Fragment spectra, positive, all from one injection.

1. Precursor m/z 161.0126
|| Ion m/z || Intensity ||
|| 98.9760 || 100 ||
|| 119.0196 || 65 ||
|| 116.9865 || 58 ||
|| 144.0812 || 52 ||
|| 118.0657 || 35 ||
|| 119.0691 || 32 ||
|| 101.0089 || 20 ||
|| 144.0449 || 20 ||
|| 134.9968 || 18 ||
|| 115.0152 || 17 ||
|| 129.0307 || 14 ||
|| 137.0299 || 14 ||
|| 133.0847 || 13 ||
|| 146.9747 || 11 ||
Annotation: Reads as magnesium adduct ion (MgC4H9O3S+). Observed at 4.2 min.

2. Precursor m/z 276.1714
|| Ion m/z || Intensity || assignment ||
|| 120.0814 || 100 || C8H10N+ ||
|| 259.1448 || 64 || C15H19N2O2+ (NH3 lost) ||
|| 259.1084 || 62 ||  ||
|| 231.1136 || 53 || C13H15N2O2+ (C2H7N lost) ||
|| 276.1712 || 45 || precursor ||
|| 84.0452 || 19 || C4H6NO+ ||
|| 175.0871 || 14 || C10H11N2O+ ||
|| 84.0815 || 13 || C5H10N+ ||
|| 186.0918 || 10 || C12H12NO+ (C3H10N2O lost) ||
|| 231.1500 || 10 || C14H19N2O+ (CH3NO lost) ||
|| 129.1028 || 9 || C6H13N2O+ ||
|| 91.0549 || 7 || C7H7+ ||
|| 86.0973 || 6 || C5H12N+ ||
|| 203.0820 || 5 || C11H11N2O2+ (C4H11N lost) ||
Annotation: Best ion formula, uncertain: C15H22N3O2+. Observed at 4.2 min.
Ranked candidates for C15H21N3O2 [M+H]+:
- 3-(4-aminobutyl)-6-benzylpiperazine-2,5-dione, NCCCCC1NC(=O)C(Cc2ccccc2)NC1=O, p=33%
- none of these, p=67%

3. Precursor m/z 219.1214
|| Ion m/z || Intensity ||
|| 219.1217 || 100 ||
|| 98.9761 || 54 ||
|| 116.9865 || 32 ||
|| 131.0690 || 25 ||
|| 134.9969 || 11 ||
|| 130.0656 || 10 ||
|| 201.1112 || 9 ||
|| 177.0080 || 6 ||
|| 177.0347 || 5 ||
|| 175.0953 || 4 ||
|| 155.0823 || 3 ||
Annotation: Best ion formula, uncertain: C13H16NO2+. The selected precursor is its M+1 isotope peak. Observed at 4.2 min.

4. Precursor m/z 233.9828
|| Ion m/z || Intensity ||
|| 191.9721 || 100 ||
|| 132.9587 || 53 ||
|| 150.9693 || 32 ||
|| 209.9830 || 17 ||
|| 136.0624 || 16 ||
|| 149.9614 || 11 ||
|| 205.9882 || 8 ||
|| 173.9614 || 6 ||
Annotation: Likely inorganic or metal-containing ion. Observed at 4.2 min.

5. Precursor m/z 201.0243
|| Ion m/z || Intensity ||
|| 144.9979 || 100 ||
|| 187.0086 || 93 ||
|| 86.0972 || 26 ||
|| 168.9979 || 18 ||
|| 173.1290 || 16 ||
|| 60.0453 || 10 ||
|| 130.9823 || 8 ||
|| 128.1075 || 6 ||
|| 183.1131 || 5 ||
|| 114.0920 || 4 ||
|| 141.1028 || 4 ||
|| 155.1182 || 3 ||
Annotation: Mass differences fit CH4O to 168.9979. No confident formula. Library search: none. Observed at 4.2 min.

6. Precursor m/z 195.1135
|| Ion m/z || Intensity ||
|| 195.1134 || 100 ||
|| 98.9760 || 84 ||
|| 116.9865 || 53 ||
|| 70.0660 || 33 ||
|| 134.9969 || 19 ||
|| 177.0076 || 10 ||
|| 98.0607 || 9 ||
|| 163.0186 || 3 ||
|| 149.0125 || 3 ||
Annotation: Best ion formula, uncertain: C10H15N2O2+. Some main peaks are unassigned, so the spectrum may be mixed. Observed at 4.2 min.

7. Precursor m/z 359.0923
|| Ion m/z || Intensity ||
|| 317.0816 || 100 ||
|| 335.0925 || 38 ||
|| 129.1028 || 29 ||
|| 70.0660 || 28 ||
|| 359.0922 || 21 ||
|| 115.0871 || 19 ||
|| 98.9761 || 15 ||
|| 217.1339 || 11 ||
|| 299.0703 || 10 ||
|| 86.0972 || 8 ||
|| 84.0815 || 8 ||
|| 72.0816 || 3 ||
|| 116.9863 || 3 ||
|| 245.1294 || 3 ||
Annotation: Mass differences fit C2H2O to 317.0816. Low-mass fragments fit 129.1028 C6H13N2O+, 115.0871 C5H11N2O+, 86.0972 C5H12N+, 84.0815 C5H10N+. No confident formula. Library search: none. Observed at 4.2 min.

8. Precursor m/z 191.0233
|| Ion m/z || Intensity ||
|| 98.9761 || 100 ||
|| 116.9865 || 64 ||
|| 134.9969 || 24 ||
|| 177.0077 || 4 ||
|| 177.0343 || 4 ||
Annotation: Reads as calcium adduct ion (CaC5H11O5+). Observed at 4.2 min.

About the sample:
Species: Pseudomonas putida
Mass spectrometer: Q Exactive
Preparation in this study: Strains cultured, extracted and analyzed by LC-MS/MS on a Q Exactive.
Strain: 16YSM-E48
Dataset: Tiny Earth JGI strains Batch 1
Tags: Tiny Earth, JGI, Antibiotic Discovery
